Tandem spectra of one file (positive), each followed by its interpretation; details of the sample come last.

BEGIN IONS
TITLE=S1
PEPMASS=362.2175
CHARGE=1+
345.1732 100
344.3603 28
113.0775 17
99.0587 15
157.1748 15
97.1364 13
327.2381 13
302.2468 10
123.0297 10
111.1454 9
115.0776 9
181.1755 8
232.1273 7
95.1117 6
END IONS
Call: Tentative composition C17H32NO7+. A better scan would help confirm this. Eluted at 13.6 min.

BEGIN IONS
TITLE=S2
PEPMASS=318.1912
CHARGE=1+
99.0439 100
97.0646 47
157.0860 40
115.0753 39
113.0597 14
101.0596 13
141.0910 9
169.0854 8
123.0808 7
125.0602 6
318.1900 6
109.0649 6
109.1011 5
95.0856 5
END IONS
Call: Ion C15H28NO6+, likely [M+NH4]+ of C15H24O6; structure open. Estimated probability 0.87. Eluted at 13.6 min.
Fragment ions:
  95.0856: C7H11+
  97.0646: C6H9O+
  99.0439: C5H7O2+
  101.0596: C5H9O2+
  109.0649: C7H9O+
  109.1011: C8H13+
  113.0597: C6H9O2+
  115.0753: C6H11O2+
  123.0808: C8H11O+
  125.0602: C7H9O2+
  141.0910: C8H13O2+
  157.0860: C8H13O3+
  169.0854: C9H13O3+
  318.1900: C15H28NO6+ precursor
Ranked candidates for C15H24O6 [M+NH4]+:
  CC=COC1C(C2COC(C)(C)O2)OC2OC(C)(C)OC21, p=11%
  none of these, p=89%

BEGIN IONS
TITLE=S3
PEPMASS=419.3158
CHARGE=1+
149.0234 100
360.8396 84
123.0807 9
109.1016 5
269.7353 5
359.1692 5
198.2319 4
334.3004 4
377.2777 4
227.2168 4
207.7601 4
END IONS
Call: Ion C26H43O4+, likely [M+H]+ of C26H42O4; structure open. Estimated probability 0.87. Eluted at 13.6 min.
Fragment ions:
  109.1016: C8H13+
  123.0807: C8H11O+
  149.0234: C8H5O3+
Ranked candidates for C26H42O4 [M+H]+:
  Diisononyl phthalate, CC(C)CCCCCCOC(=O)c1ccccc1C(=O)OCCCCCCC(C)C, p=30%
  Octyl decyl phthalate, CCCCCCCCCCOC(=O)c1ccccc1C(=O)OCCCCCCCC, p=4%
  none of these, p=66%

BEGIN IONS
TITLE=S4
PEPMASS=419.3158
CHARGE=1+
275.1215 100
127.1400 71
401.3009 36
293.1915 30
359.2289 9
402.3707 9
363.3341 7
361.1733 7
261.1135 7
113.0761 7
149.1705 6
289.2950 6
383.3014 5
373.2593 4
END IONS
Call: Composition C26H43O4+; not identified further. A better scan would help confirm this. Some main peaks are unassigned, so the spectrum may be mixed. Eluted at 13.7 min.

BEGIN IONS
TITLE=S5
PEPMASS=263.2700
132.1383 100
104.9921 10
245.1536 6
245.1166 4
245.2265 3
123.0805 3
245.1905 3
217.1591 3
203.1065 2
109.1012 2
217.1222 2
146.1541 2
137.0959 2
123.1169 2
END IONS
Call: Tentative composition C14H35N2O2+. Estimated probability 0.74. Eluted at 13.7 min.
Fragment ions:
  132.1383: C7H18NO+

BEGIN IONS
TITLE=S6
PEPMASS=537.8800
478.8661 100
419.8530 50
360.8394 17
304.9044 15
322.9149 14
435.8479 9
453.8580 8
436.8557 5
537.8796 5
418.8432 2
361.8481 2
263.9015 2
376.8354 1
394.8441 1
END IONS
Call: Reads as inorganic or metal-containing ion. Estimated probability 0.80. Eluted at 13.7 min.

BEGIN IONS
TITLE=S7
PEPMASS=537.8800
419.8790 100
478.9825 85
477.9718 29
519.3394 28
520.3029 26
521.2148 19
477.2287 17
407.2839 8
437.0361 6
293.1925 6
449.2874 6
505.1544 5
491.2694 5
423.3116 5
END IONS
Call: Reads as inorganic or metal-containing ion. A better scan would help confirm this. Estimated probability 0.78. Eluted at 13.7 min.

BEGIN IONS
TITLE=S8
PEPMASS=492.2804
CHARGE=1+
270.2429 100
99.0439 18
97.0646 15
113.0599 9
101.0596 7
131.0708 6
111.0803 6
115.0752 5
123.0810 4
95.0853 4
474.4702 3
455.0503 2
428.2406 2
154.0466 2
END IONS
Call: Low-mass fragments fit 131.0708 C6H11O3+, 113.0599 C6H9O2+, 111.0803 C7H11O+, 101.0596 C5H9O2+, 99.0439 C5H7O2+, 97.0646 C6H9O+. Ranked ion formulas (unconfirmed): C23H42NO10+ 0.33. Eluted at 13.8 min.

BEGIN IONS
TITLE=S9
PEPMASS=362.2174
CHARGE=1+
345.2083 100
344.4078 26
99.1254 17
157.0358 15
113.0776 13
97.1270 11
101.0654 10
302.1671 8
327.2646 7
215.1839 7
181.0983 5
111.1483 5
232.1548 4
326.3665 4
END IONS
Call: Tentative composition C17H32NO7+. A better scan would help confirm this. Eluted at 13.8 min.

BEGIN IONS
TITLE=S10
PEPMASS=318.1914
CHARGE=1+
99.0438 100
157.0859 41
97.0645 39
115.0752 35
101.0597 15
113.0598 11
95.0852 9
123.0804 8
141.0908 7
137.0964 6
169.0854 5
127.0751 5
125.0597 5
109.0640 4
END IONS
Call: Ion C15H28NO6+, likely [M+NH4]+ of C15H24O6; structure open. Estimated probability 0.88. Eluted at 13.8 min.
Fragment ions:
  95.0852: C7H11+
  97.0645: C6H9O+
  99.0438: C5H7O2+
  101.0597: C5H9O2+
  109.0640: C7H9O+
  113.0598: C6H9O2+
  115.0752: C6H11O2+
  123.0804: C8H11O+
  125.0597: C7H9O2+
  127.0751: C7H11O2+
  137.0964: C9H13O+
  141.0908: C8H13O2+
  157.0859: C8H13O3+
  169.0854: C9H13O3+
Ranked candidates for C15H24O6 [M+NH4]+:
  CC=COC1C(C2COC(C)(C)O2)OC2OC(C)(C)OC21, p=11%
  none of these, p=89%

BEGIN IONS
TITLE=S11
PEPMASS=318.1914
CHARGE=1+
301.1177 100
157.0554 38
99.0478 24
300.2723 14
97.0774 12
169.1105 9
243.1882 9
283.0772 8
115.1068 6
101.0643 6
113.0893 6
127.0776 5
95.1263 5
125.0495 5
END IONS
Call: Composition C15H28NO6+; not identified further. A better scan would help confirm this. Some main peaks are unassigned, so the spectrum may be mixed. Eluted at 13.9 min.

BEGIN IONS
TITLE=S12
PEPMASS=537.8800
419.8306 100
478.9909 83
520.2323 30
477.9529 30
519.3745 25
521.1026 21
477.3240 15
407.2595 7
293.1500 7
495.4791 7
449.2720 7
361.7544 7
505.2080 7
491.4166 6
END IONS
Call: Reads as inorganic or metal-containing ion. A better scan would help confirm this. Estimated probability 0.78. Eluted at 13.9 min.

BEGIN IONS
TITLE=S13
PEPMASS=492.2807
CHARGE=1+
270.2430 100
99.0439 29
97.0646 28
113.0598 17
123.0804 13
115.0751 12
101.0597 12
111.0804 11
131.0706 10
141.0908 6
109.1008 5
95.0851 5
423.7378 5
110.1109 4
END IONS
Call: Low-mass fragments fit 141.0908 C8H13O2+, 131.0706 C6H11O3+, 123.0804 C8H11O+, 115.0751 C6H11O2+, 113.0598 C6H9O2+, 111.0804 C7H11O+, 101.0597 C5H9O2+, 99.0439 C5H7O2+, 97.0646 C6H9O+. Ranked ion formulas (unconfirmed): C23H42NO10+ 0.20. Eluted at 13.9 min.

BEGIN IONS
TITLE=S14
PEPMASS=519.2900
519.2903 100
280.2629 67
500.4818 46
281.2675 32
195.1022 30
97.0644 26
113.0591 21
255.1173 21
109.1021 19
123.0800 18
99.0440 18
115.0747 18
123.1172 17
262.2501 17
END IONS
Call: Low-mass fragments fit 123.1172 C9H15+, 99.0440 C5H7O2+, 97.0644 C6H9O+. Eluted at 13.9 min.

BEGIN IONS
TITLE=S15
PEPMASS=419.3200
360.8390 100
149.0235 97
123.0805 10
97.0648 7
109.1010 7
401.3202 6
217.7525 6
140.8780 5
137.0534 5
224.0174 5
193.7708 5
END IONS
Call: Low-mass fragments fit 123.0805 C8H11O+, 109.1010 C8H13+, 97.0648 C6H9O+. Eluted at 13.9 min.

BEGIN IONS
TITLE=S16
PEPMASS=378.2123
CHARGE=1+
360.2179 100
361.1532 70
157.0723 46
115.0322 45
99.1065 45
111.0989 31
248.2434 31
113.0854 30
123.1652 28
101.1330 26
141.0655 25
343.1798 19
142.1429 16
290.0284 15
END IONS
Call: Low-mass fragments fit 141.0655 C6H9N2O2+. Eluted at 14.0 min.

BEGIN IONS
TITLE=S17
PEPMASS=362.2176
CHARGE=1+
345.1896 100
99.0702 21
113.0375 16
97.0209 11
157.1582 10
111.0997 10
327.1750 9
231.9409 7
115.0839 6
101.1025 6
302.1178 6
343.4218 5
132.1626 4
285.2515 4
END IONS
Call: Tentative composition C17H32NO7+. A better scan would help confirm this. Eluted at 14.0 min.

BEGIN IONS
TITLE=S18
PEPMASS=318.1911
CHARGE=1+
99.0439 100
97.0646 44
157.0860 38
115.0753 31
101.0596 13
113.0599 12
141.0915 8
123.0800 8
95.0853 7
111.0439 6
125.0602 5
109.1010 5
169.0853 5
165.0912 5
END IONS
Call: Ion C15H28NO6+, likely [M+NH4]+ of C15H24O6; structure open. Estimated probability 0.88. Eluted at 14.0 min.
Fragment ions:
  95.0853: C7H11+
  97.0646: C6H9O+
  99.0439: C5H7O2+
  101.0596: C5H9O2+
  109.1010: C8H13+
  111.0439: C6H7O2+
  113.0599: C6H9O2+
  115.0753: C6H11O2+
  123.0800: C8H11O+
  125.0602: C7H9O2+
  141.0915: C8H13O2+
  157.0860: C8H13O3+
  165.0912: C10H13O2+
  169.0853: C9H13O3+
Ranked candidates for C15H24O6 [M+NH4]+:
  CC=COC1C(C2COC(C)(C)O2)OC2OC(C)(C)OC21, p=11%
  none of these, p=89%

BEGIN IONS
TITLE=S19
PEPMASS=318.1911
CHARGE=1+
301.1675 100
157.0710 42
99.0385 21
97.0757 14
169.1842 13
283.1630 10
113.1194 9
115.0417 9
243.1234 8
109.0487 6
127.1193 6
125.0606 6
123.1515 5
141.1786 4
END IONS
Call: Tentative composition C15H28NO6+. A better scan would help confirm this. Eluted at 14.0 min.

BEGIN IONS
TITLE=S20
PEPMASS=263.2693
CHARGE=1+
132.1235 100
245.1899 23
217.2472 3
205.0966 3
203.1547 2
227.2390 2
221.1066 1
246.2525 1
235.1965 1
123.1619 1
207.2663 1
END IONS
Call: Tentative composition C14H35N2O2+. A better scan would help confirm this. Some main peaks are unassigned, so the spectrum may be mixed. Eluted at 14.1 min.

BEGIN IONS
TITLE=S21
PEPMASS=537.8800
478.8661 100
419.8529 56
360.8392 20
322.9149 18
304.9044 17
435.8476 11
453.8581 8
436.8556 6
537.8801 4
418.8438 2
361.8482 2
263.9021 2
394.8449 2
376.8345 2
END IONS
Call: Reads as inorganic or metal-containing ion. Estimated probability 0.80. Eluted at 14.1 min.

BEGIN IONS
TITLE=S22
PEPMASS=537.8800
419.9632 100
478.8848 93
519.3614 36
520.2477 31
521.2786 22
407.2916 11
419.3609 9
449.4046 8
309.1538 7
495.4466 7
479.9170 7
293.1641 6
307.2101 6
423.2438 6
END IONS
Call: Reads as inorganic or metal-containing ion. A better scan would help confirm this. Estimated probability 0.78. Eluted at 14.1 min.

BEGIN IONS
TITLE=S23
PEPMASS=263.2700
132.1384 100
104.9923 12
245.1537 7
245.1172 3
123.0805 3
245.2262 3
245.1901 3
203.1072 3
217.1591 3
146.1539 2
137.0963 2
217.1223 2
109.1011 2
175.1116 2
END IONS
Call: Tentative composition C14H35N2O2+. Estimated probability 0.74. Eluted at 14.2 min.
Fragment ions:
  132.1384: C7H18NO+

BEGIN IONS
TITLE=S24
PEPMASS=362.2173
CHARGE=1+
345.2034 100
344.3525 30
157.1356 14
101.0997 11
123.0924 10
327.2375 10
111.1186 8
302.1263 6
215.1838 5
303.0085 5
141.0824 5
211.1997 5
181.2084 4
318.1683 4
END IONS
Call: Composition C17H32NO7+; not identified further. A better scan would help confirm this. Eluted at 14.3 min.

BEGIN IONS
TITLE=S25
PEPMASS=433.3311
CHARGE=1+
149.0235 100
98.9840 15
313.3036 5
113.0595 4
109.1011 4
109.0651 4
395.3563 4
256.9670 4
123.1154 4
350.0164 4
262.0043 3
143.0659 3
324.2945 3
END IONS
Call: Tentative composition C27H45O4+. A better scan would help confirm this. Estimated probability 0.70. Eluted at 14.3 min.
Fragment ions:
  109.0651: C7H9O+
  109.1011: C8H13+
  113.0595: C6H9O2+
  149.0235: C8H5O3+

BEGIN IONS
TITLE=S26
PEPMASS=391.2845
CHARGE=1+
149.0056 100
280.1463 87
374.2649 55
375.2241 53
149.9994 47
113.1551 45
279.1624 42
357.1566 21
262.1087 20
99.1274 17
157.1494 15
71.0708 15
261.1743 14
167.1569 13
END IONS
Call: Tentative composition C24H39O4+. A better scan would help confirm this. Some main peaks are unassigned, so the spectrum may be mixed. Eluted at 14.3 min.

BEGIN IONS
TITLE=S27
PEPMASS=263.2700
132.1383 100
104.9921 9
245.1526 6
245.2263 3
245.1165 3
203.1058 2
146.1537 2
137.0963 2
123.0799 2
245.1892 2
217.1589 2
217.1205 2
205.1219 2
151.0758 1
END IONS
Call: Tentative composition C14H35N2O2+. Estimated probability 0.74. Eluted at 14.3 min.
Fragment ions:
  132.1383: C7H18NO+

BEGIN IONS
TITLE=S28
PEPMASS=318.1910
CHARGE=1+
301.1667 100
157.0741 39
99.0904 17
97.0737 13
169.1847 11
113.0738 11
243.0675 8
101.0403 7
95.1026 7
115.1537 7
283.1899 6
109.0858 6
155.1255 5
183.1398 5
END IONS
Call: Tentative composition C15H28NO6+. A better scan would help confirm this. Eluted at 14.3 min.

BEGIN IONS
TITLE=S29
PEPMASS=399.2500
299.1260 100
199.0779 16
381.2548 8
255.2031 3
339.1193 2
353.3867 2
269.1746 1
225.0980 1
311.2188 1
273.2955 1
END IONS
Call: Tentatively Tri(butoxyethyl)phosphate, CCCCOCCOP(=O)(OCCOCCCC)OCCOCCCC (C18H39O7P, [M+H]+). Estimated probability 0.55. Eluted at 14.4 min.
Fragment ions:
  299.1260: C11H24O7P+
Ranked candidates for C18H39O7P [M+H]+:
  Tri(butoxyethyl)phosphate, CCCCOCCOP(=O)(OCCOCCCC)OCCOCCCC, p=55%
  none of these, p=45%

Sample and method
Mass spectrometer: LTQ Velos ETD
Method: LC-MS/MS lipidomics, positive mode
Run type: blank
Study: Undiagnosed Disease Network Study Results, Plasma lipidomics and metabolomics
